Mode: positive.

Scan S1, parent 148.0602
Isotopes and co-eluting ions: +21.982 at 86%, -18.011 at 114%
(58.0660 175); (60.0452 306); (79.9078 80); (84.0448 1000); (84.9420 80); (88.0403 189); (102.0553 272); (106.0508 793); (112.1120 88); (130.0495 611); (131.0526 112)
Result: Likely glutamic acid, NC(CCC(=O)O)C(=O)O (C5H9NO4, [M+H]+). A better scan would help confirm this. RT = 1.5 min CE 30.
Assigned peaks: 58.0660 = C3H8N+ (loss of C2H2O4); 60.0452 = C2H6NO+ (loss of C3H4O3); 84.0448 = C4H6NO+ (loss of CH2O2 + H2O); 88.0403 = C3H6NO2+ (loss of C2H4O2); 102.0553 = C4H8NO2+ (loss of CH2O2); 106.0508 = C3H8NO3+ (loss of C2H2O); 130.0495 = C5H8NO3+ (loss of H2O)
Possible structures for C5H9NO4 [M+H]+ (probability): glutamic acid, NC(CCC(=O)O)C(=O)O (0.87); none of these (0.13)

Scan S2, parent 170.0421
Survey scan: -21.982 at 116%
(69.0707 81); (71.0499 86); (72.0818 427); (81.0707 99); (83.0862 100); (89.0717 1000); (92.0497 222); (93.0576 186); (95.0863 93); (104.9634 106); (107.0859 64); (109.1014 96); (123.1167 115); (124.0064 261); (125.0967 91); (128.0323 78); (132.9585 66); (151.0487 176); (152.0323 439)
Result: C5H9NNaO4+; most likely C5H9NO4 as [M+Na]+. No structure assigned. RT = 1.5 min CE 30.

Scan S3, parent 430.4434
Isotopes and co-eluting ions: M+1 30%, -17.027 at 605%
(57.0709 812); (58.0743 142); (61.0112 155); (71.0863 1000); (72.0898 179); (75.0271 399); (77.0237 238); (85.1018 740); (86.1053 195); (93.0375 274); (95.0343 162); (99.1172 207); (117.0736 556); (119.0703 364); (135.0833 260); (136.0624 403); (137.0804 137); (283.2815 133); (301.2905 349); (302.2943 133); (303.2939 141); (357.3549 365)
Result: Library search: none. Formula: undetermined. By mass alone: 136.0624 C5H6N5+, 119.0703 C5H11O3+, 99.1172 C7H15+, 85.1018 C6H13+, 77.0237 C2H5O3+, 71.0863 C5H11+. Often a marker: 136.0624 (protonated adenine); isomers are possible. RT = 1.5 min CE 30.

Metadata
Source: Homo sapiens
Instrument: Agilent 6545 QTOF
Strain: MDA-MB-231
Genotype: KDM2B knockdown (shKDM2B)
Extract: 80% methanol
Material: breast cancer cells
Run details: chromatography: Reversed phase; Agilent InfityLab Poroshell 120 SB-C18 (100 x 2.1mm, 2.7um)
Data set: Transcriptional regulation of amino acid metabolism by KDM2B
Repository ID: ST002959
